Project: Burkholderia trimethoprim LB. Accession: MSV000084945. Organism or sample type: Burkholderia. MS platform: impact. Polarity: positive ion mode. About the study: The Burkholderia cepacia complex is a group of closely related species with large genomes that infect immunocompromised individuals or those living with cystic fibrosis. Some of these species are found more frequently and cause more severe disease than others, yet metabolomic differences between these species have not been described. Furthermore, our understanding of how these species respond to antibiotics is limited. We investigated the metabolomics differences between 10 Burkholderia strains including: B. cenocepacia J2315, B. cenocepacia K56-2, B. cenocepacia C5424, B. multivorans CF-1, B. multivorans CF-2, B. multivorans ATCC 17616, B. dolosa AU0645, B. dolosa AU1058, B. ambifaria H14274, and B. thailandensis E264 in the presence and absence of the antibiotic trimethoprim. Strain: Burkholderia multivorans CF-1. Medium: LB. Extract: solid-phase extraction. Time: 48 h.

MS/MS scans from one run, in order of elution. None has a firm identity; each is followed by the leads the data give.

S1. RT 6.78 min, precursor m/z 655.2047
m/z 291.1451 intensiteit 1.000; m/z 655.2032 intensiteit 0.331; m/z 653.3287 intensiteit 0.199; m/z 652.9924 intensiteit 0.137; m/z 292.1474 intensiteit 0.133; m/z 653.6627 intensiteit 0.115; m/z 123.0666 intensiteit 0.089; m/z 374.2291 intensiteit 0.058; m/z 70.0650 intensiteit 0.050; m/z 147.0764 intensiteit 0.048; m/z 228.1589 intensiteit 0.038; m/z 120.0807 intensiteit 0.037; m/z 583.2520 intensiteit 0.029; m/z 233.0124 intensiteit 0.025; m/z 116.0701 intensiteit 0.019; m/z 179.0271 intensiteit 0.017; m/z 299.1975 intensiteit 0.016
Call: Low-mass fragments fit 123.0666 C5H7N4+. Formula candidates: C23H31N10O13+ 0.12. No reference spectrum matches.

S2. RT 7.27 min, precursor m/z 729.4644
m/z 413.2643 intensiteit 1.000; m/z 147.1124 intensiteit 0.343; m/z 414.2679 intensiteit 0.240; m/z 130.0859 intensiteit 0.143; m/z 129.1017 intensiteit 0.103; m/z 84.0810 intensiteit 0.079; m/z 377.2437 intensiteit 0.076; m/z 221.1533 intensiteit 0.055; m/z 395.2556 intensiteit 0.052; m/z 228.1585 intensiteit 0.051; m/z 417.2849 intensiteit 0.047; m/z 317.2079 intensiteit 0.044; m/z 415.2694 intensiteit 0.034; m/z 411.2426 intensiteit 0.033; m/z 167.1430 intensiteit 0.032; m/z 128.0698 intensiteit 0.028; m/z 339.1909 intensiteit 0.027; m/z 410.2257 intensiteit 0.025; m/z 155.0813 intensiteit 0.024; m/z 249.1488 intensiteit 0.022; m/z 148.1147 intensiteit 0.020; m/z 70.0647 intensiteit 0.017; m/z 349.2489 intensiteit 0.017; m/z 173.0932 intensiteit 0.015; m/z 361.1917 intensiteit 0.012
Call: Low-mass fragments fit 147.1124 C6H15N2O2+, 130.0859 C6H12NO2+, 129.1017 C6H13N2O+, 84.0810 C5H10N+. No confident formula. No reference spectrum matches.

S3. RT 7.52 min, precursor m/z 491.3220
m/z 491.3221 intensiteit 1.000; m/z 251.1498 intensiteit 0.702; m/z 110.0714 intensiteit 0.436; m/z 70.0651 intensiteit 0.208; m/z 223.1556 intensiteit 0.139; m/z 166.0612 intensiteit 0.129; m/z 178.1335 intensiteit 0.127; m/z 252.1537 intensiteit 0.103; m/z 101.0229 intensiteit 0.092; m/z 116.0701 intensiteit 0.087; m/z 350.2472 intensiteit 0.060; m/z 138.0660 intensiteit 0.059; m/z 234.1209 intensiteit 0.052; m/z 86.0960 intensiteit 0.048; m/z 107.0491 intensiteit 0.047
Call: Low-mass fragments fit 138.0660 C6H8N3O+, 116.0701 C5H10NO2+, 110.0714 C5H8N3+, 107.0491 C7H7O+, 101.0229 C4H5O3+, 86.0960 C5H12N+, 70.0651 C4H8N+. Commonly read as 110.0714 (histidine immonium), 70.0651 (proline immonium), though other structures fit. Formula candidates: C26H43N4O5+ 0.34. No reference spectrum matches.

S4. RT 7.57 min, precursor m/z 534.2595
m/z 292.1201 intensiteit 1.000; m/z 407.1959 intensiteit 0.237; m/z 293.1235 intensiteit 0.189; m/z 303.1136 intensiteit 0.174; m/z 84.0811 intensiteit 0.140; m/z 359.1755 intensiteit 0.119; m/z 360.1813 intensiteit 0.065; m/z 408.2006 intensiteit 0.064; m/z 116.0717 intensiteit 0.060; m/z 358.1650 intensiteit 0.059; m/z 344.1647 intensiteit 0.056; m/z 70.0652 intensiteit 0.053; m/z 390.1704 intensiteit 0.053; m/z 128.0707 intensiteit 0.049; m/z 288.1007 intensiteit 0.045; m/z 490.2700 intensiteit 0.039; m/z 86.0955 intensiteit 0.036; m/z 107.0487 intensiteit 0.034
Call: Low-mass fragments fit 84.0811 C5H10N+, 70.0652 C4H8N+. Formula candidates: C25H41N3NaO6S+ 0.17. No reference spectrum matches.

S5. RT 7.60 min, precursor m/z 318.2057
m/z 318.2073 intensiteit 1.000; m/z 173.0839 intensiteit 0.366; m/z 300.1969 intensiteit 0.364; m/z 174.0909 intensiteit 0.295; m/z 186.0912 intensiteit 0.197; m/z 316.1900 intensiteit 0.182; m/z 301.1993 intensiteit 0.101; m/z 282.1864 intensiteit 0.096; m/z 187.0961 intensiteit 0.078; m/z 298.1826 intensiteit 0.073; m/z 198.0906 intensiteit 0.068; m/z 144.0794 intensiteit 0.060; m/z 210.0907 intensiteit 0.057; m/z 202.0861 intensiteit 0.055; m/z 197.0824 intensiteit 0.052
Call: The ion is C19H28NO3+.

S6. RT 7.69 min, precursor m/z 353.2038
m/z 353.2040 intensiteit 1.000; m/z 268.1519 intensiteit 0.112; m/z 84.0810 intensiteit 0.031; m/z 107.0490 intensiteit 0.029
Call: Best ion formula, uncertain: C16H30N2NaO5+. Class: Carboxylic acids and derivatives.
Peak formulas, by exact mass: 84.0810: C5H10N+; 107.0490: C7H7O+; 268.1519: C12H23NNaO4+ (loss of C4H7NO); 353.2040: C16H30N2NaO5+ precursor

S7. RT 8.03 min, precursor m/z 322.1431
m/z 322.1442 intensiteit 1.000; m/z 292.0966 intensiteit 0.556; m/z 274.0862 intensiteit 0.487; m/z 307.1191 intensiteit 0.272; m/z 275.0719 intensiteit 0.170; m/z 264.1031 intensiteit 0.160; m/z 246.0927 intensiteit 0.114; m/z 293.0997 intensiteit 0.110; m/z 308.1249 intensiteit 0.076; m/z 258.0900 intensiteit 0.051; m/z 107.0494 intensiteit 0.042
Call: Ion C20H20NO3+, likely [M+H]+ of C20H19NO3; structure open.
Peak formulas, by exact mass: 107.0494: C7H7O+; 274.0862: C18H12NO2+ (loss of C2H8O); 292.0966: C18H14NO3+ (loss of C2H6); 307.1191: C19H17NO3+•; 322.1442: C20H20NO3+ precursor

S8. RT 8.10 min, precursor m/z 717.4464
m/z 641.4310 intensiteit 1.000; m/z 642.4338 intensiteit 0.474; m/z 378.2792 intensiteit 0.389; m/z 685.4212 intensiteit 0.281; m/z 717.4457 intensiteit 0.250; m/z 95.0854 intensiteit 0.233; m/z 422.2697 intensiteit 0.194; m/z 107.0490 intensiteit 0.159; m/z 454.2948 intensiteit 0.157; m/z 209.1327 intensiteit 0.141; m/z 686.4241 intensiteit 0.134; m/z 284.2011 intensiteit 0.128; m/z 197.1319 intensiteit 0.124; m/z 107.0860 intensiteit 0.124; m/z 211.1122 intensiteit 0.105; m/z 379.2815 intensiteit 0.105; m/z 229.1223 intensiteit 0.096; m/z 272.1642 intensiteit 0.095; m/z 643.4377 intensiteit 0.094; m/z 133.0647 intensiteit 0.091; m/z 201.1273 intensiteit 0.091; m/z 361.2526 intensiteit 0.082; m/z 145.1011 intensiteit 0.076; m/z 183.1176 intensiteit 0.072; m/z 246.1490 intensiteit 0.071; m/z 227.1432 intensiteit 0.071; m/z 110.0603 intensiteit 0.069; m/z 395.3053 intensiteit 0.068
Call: Precursor loses CH4O to 685.4212. Low-mass fragments fit 145.1011 C11H13+, 110.0603 C6H8NO+, 107.0860 C8H11+, 107.0490 C7H7O+, 95.0854 C7H11+. Formula candidates: C43H61N2O7+ 0.20. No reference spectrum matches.
